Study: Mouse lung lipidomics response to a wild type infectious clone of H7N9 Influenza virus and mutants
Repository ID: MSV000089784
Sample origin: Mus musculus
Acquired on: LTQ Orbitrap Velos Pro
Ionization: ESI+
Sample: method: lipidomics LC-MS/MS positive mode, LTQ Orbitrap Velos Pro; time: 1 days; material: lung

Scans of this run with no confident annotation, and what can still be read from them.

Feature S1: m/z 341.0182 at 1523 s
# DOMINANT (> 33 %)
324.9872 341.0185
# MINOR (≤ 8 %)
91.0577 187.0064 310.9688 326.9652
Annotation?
Tentative formulas, best first: C14H14ClN2O2S2+ (84% of fragment height).

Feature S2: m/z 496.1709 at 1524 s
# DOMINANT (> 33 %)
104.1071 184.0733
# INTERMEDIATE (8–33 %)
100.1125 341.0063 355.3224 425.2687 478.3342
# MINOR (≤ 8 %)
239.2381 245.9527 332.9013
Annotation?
By mass alone: 104.1071 C5H14NO+, 100.1125 C6H14N+. Tentative formulas, best first: C25H26N3O8+ (57% of fragment height).

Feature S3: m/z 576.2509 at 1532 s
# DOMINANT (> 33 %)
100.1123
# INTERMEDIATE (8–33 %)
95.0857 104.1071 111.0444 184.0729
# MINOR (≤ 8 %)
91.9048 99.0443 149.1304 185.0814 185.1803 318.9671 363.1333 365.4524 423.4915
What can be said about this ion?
By mass alone: 111.0444 C6H7O2+, 104.1071 C5H14NO+, 100.1123 C6H14N+, 99.0443 C5H7O2+, 95.0857 C7H11+.

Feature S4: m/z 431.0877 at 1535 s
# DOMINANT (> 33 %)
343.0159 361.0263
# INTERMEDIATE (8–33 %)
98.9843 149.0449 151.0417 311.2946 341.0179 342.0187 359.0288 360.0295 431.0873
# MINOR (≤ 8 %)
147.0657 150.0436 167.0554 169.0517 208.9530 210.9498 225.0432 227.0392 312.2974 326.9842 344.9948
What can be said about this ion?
Reads as metal adduct ion. Confidence 0.54.

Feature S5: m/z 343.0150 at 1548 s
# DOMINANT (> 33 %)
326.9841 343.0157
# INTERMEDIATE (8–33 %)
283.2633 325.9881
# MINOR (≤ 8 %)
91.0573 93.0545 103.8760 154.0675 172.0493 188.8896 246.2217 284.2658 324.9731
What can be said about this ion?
Losses from the precursor: NH3 to 325.9881. Tentative formulas, best first: C13H12ClN2O5S+ (52% of fragment height).

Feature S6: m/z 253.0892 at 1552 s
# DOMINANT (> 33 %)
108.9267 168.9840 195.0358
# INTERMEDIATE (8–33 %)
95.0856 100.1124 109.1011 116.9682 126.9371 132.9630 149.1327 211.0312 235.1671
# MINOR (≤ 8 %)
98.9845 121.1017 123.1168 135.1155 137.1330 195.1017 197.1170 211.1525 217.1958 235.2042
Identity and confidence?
By mass alone: 149.1327 C11H17+, 123.1168 C9H15+, 109.1011 C8H13+, 95.0856 C7H11+.

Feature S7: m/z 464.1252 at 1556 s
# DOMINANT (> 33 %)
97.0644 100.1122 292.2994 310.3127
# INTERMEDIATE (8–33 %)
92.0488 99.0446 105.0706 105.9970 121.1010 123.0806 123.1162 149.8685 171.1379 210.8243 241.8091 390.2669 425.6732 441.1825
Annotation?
By mass alone: 123.1162 C9H15+, 123.0806 C8H11O+, 121.1010 C9H13+, 105.0706 C8H9+, 100.1122 C6H14N+, 99.0446 C5H7O2+, 92.0488 C6H6N+.

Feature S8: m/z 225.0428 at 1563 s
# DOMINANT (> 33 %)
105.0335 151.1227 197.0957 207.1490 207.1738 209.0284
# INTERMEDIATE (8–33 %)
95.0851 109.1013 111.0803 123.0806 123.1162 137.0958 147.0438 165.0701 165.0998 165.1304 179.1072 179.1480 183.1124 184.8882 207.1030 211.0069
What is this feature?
Not annotated.

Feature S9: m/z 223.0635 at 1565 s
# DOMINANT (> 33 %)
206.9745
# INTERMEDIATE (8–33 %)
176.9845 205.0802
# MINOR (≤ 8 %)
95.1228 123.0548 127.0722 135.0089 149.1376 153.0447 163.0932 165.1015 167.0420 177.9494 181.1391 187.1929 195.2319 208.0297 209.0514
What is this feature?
Reads as siloxane background ion. A better scan would help confirm this. Confidence 0.93.

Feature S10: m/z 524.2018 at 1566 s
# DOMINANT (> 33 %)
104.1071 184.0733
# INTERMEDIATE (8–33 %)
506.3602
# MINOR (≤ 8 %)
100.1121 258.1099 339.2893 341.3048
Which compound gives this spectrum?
By mass alone: 104.1071 C5H14NO+. Tentative formulas, best first: C27H30N3O8+ (75% of fragment height).

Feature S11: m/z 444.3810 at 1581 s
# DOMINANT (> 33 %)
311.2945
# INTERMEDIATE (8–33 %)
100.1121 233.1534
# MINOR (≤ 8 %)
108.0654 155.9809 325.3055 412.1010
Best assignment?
By mass alone: 100.1121 C6H14N+. Tentative formulas, best first: C29H50NO2+ (68% of fragment height).

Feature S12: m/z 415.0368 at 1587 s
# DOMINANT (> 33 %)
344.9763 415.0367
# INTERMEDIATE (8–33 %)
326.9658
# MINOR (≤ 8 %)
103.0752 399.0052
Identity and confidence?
Reads as inorganic or metal-containing ion. Confidence 0.80.

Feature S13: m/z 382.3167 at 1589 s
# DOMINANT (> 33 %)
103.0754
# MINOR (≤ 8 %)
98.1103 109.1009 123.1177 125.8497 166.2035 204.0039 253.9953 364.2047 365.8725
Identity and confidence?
By mass alone: 109.1009 C8H13+.

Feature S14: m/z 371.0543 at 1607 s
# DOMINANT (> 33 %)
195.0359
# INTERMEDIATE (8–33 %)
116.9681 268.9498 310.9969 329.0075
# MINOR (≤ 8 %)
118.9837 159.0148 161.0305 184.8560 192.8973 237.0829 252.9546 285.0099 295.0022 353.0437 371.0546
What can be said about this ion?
Reads as metal adduct ion. Confidence 0.78.

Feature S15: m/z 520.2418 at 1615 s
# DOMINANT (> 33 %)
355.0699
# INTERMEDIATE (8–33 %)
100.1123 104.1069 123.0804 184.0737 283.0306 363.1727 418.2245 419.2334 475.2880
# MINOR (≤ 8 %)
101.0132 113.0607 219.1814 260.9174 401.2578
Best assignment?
Reads as siloxane background ion. Confidence 0.95.

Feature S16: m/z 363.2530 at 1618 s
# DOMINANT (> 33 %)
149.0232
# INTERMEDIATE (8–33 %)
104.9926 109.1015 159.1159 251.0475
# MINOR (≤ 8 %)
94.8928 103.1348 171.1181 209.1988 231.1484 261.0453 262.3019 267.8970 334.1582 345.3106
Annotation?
By mass alone: 109.1015 C8H13+. Tentative formulas, best first: C22H35O4+ (28% of fragment height).

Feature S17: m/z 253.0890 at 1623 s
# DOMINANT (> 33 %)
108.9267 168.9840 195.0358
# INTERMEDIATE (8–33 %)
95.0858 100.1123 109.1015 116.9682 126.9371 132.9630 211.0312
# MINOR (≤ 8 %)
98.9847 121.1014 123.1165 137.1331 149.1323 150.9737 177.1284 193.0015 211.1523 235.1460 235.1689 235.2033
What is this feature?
By mass alone: 149.1323 C11H17+, 123.1165 C9H15+, 121.1014 C9H13+, 109.1015 C8H13+, 95.0858 C7H11+.

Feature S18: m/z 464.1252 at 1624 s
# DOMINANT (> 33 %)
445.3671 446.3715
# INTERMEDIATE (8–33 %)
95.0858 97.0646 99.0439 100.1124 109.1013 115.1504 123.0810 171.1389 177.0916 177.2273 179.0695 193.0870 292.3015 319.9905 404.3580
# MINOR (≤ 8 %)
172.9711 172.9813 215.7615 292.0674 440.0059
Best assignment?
By mass alone: 171.1389 C10H19O2+, 123.0810 C8H11O+, 109.1013 C8H13+, 100.1124 C6H14N+, 95.0858 C7H11+.

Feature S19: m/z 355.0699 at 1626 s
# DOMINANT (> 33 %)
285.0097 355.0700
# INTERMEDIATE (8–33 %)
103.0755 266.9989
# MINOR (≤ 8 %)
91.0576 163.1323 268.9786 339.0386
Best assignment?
Reads as siloxane background ion. Confidence 0.95.

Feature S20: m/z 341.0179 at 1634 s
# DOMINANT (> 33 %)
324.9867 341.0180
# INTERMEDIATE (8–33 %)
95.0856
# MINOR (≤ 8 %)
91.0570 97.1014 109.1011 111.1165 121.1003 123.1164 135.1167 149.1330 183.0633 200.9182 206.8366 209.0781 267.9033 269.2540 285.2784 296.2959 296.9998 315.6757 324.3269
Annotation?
By mass alone: 109.1011 C8H13+, 95.0856 C7H11+. Tentative formulas, best first: C10H15O9P2+ (55% of fragment height).

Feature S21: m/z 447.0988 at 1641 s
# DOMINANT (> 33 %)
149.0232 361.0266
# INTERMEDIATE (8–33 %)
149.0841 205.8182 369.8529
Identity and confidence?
Tentative formulas, best first: C15H19N4O12+ (70% of fragment height).

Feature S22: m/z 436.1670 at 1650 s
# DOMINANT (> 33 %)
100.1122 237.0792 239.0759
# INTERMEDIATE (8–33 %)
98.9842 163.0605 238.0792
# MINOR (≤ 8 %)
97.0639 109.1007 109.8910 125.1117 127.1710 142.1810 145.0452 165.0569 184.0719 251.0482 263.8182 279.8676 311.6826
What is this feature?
By mass alone: 109.1007 C8H13+, 100.1122 C6H14N+.
